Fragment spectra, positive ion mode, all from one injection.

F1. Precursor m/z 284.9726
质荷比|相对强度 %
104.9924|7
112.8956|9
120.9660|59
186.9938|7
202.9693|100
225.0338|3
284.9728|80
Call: Reads as inorganic or metal-containing ion. Elutes at 22 s.

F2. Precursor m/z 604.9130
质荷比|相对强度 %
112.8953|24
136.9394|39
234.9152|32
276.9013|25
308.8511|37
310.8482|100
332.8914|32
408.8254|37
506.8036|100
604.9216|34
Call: Reads as inorganic or metal-containing ion. Elutes at 23 s.

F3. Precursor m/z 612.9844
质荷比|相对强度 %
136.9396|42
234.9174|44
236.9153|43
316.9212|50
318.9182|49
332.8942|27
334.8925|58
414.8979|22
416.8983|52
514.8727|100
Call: Reads as inorganic or metal-containing ion. Elutes at 23 s.

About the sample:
Organism or sample type: Homo sapiens
Sample metadata: material: plasma
Study: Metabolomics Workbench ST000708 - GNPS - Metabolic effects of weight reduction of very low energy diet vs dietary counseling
Tags: Metabolomics Workbench, ST000708, MS analysis
Accession: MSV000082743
